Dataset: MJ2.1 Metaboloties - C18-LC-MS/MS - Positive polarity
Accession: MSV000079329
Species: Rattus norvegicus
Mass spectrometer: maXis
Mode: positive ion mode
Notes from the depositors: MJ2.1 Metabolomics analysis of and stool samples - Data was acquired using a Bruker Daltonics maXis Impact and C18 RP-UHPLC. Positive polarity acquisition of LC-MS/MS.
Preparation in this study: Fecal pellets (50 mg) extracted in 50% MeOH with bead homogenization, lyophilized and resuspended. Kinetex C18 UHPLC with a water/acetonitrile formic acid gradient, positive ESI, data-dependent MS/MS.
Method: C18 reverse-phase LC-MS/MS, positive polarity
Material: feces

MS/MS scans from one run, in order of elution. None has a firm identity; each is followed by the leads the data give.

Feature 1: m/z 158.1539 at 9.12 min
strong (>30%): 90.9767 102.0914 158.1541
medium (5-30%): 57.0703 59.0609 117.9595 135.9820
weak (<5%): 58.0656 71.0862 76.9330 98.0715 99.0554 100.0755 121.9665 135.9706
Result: C9H20NO+; most likely C9H19NO as [M+H]+. No structure assigned.

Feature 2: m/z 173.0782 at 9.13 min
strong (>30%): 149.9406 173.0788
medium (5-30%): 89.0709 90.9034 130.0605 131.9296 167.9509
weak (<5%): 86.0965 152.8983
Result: Reads as inorganic or metal-containing ion. (p = 0.80)

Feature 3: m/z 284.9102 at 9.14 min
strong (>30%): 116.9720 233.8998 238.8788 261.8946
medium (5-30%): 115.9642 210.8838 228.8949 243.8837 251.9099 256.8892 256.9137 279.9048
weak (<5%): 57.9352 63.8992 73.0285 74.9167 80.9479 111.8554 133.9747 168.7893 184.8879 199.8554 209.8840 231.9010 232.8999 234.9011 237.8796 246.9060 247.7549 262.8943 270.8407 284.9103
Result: Reads as inorganic or metal-containing ion. (p = 0.80)

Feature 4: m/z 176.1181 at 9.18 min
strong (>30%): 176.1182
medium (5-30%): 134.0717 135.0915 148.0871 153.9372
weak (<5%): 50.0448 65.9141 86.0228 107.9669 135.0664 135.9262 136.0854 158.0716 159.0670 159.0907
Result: Best ion formula, uncertain: C10H14N3+.

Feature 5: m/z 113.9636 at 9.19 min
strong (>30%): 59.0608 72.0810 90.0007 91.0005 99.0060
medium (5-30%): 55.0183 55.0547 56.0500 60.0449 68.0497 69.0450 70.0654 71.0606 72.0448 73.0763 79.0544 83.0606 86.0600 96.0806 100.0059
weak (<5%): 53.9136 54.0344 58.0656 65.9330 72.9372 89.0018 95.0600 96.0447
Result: No confident formula. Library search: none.

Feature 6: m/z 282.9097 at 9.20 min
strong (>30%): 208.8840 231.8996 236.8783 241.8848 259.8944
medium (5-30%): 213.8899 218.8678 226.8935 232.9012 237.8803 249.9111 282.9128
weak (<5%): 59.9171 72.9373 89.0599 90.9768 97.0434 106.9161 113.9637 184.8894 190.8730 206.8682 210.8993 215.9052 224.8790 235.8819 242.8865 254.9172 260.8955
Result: Reads as inorganic or metal-containing ion. (p = 0.80)

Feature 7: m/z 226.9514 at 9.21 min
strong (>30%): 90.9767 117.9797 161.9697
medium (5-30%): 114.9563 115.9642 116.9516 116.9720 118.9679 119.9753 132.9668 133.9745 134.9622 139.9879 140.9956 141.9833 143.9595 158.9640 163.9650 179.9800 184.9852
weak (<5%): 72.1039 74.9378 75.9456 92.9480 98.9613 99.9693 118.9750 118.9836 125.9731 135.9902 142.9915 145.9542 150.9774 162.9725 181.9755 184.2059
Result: Reads as inorganic or metal-containing ion. (p = 0.80)

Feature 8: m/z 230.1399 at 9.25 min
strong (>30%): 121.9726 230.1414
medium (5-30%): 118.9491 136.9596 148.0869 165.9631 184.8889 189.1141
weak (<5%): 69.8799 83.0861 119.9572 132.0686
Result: Best ion formula, uncertain: C12H16N5+. Another ion of the same compound would help confirm this.

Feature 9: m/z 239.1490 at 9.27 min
strong (>30%): 89.0597 [C4H9O2+ (*CCOCCO)] 133.0861 [C6H13O3+ (*CCOCCOCCO)]
medium (5-30%): 90.9769
weak (<5%): 66.9269 85.0436 188.8232
Result: [M+H]+ of C10H22O6, probably pentaethylene glycol, OCCOCCOCCOCCOCCO. (p = 0.88).
Chance of each structure for C10H22O6 [M+H]+: pentaethylene glycol, OCCOCCOCCOCCOCCO 0.88; something else 0.12

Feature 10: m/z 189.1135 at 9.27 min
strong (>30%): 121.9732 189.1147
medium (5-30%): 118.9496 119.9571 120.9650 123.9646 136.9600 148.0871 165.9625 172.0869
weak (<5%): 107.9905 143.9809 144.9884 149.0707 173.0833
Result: Reads as inorganic or metal-containing ion. (p = 0.80)

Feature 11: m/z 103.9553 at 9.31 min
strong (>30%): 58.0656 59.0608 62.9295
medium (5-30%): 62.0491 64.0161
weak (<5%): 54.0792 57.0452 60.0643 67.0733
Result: No confident formula. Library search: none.

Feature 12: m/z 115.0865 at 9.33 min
strong (>30%): 59.0609 [C2H7N2+ loss of C3H4O] 73.0764 [C3H9N2+ loss of C2H2O]
medium (5-30%): 56.0500 [C3H6N+ loss of C2H5NO] 60.0448 [C2H6NO+ loss of C3H5N] 70.0655 [C4H8N+ loss of CH3NO] 72.0811 [C4H10N+ loss of HNCO] 74.0604 [C3H8NO+ loss of C2H3N] 74.0967 115.0868 [precursor]
weak (<5%): 55.0547 57.0341 57.0706 58.0657 68.9466 91.0008 98.0966 100.0061
Result: C5H11N2O+; most likely C5H10N2O as [M+H]+. No structure assigned. (p = 0.89).
Chance of each structure for C5H10N2O [M+H]+: N-(1-aminopropylidene)acetamide, CCC(N)=NC(C)=O 0.08; N-ethanimidoyl-N-methylacetamide, CC(=N)N(C)C(C)=O 0.05; something else 0.87

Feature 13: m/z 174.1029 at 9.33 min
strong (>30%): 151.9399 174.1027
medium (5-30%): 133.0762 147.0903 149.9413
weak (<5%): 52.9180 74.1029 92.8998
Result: Best ion formula, uncertain: C10H12N3+. A better scan would help confirm this.

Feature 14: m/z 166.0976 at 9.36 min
strong (>30%): 124.0870 [C6H10N3+ loss of C2H2O] 125.0820 166.0973 [precursor]
medium (5-30%): 59.0609 [C2H7N2+ loss of C6H5NO] 83.0606 [C4H7N2+ loss of C4H5NO] 107.0604 [C6H7N2+ loss of C2H5NO] 125.0710 [C6H9N2O+ loss of C2H3N] 148.0869 [C8H10N3+ loss of H2O] 149.0708 [C8H9N2O+ loss of NH3] 149.0821
weak (<5%): 66.0340 67.0295 84.0444 123.0914
Result: C8H12N3O+; most likely C8H11N3O as [M+H]+. No structure assigned. (p = 0.89).
Chance of each structure for C8H11N3O [M+H]+: N-(2,5-dimethylpyrimidin-4-yl)acetamide, CC(=O)Nc1nc(C)ncc1C (in silico) 0.09; CC(=O)Nc1cnc(C)nc1C (in silico) 0.04; CC(=O)Nc1nc(C)cnc1C (in silico) 0.04; something else 0.83

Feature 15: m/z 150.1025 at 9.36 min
strong (>30%): 150.1025 [precursor]
medium (5-30%): 68.0499 [C4H6N+ loss of C4H6N2] 87.0041 91.0543 [C7H7+ loss of CH5N3] 109.0760 [C6H9N2+ loss of C2H3N] 110.0599 110.0840 113.9636 133.0759 [C8H9N2+ loss of NH3] 134.0710 [C7H8N3+ loss of CH4]
weak (<5%): 58.0655 [C3H8N+ loss of C5H4N2] 65.9567 67.0294 [C3H3N2+ loss of C5H9N] 69.0451 [C3H5N2+ loss of C5H7N] 76.0000 83.0604 [C4H7N2+ loss of C4H5N] 93.0448 [C5H5N2+ loss of C3H7N] 95.0603 [C5H7N2+ loss of C3H5N] 96.0094 110.0199 110.0712 [C5H8N3+ loss of C3H4] 111.0552 123.0912 [C7H11N2+ loss of HCN] 131.9741 138.9566 141.0653
Result: Best ion formula, uncertain: C8H12N3+. (p = 0.57)

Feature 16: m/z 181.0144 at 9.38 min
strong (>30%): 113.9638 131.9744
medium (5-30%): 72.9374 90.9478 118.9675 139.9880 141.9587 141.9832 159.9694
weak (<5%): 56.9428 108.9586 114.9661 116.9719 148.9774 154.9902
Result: Reads as inorganic or metal-containing ion. (p = 0.80)
